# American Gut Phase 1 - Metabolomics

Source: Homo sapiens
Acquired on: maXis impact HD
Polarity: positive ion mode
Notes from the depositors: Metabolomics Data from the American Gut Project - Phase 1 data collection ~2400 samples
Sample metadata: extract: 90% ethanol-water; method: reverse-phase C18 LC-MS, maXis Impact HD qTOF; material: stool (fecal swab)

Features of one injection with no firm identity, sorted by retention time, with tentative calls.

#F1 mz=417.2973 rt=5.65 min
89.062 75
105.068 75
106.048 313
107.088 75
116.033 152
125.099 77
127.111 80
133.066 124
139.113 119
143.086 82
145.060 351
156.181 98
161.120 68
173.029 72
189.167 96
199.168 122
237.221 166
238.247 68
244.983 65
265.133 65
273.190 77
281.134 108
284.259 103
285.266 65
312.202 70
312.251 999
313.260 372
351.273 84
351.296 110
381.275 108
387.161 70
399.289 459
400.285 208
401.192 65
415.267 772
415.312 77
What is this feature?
Neutral losses: 2 H2O to 381.275. Low-mass fragments fit 145.060 C5H9N2O3+.

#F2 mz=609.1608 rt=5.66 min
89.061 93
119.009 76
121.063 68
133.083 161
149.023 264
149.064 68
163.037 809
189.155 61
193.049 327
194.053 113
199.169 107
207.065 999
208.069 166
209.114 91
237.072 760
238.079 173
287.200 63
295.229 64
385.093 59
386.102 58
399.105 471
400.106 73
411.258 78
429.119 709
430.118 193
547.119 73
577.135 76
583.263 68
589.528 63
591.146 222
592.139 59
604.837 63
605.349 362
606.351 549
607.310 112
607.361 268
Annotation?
Composition C31H29O13+; not identified further. A better scan would help confirm this.

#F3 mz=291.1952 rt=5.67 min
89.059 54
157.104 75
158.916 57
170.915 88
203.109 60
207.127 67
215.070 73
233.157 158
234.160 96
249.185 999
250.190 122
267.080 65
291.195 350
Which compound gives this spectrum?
Composition C18H27O3+; not identified further. A better scan would help confirm this.

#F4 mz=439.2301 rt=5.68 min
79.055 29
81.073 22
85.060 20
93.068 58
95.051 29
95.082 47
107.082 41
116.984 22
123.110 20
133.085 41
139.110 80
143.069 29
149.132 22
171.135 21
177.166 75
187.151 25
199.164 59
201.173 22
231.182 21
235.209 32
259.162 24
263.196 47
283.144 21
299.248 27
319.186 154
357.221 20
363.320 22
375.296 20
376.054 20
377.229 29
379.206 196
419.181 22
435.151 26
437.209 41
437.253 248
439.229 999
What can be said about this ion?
Tentative composition C21H36NaO8+.

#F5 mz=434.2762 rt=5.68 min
79.054 230 C6H7+
81.068 161
83.084 78
95.084 305
98.982 86
107.084 400 C8H11+
109.101 86 C8H13+
121.099 144
122.103 81
141.165 92
149.134 86
159.075 86
177.163 803 C13H21+
179.072 86
195.174 98 C13H23O+
196.175 89
233.188 130 C16H25O+
235.206 282 C16H27O+
237.181 184
263.195 86
294.276 81
297.202 999
298.208 89
317.208 150
331.212 109
334.217 81
336.279 89
355.247 181 C20H35O5+ (CH5NO3 lost)
356.251 83
357.226 553 C19H33O6+ (C2H7NO2 lost)
376.226 92
407.219 144
411.143 101
415.270 83
417.681 81
432.314 184
Annotation?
Tentative composition C21H40NO8+. A better scan would help confirm this. Estimated probability 0.86.

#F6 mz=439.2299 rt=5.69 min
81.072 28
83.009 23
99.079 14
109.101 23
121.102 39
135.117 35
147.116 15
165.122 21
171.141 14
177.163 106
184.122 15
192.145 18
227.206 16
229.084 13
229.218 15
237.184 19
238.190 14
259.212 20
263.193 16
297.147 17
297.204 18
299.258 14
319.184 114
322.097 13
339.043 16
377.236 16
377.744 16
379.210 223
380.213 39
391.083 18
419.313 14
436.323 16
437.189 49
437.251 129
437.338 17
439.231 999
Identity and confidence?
Low-mass fragments fit 147.116 C11H15+, 109.101 C8H13+.

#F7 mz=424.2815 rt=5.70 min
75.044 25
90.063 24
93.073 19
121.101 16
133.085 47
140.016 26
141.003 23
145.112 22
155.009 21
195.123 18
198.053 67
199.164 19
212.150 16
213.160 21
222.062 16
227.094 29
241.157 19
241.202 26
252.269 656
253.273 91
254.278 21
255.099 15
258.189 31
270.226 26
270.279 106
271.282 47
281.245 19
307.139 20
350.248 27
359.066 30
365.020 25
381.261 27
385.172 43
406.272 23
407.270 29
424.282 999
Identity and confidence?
Tentative composition C20H43NO6P+. A better scan would help confirm this.

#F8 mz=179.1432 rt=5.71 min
83.046 43
88.023 58
95.086 186
98.068 50
99.082 56
105.068 88
109.100 48 C8H13+ (C4H6O lost)
119.049 46
119.085 131 C9H11+ (C3H8O lost)
121.104 46
123.119 56
129.910 35
133.103 41
135.117 80 C10H15+ (C2H4O lost)
137.131 46 C10H17+ (C2H2O lost)
138.134 32
161.132 500 C12H17+ (H2O lost)
162.127 30
179.144 999 precursor
Which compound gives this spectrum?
C12H19O+; most likely C12H18O as [M+H]+. No structure assigned. Estimated probability 0.71.
Chance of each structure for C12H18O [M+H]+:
2-cyclohexylidenecyclohexan-1-one, O=C1CCCCC1=C1CCCCC1 (0.16)
Bicyclo[4.3.0]nonan-2-one, 8-isopropylidene-, CC(C)=C1CC2CCCC(=O)C2C1 (0.05)
4-(4-methylcyclohex-3-en-1-yl)pent-3-en-2-one, CC(=O)C=C(C)C1CC=C(C)CC1 (0.03)
none of these (0.76)
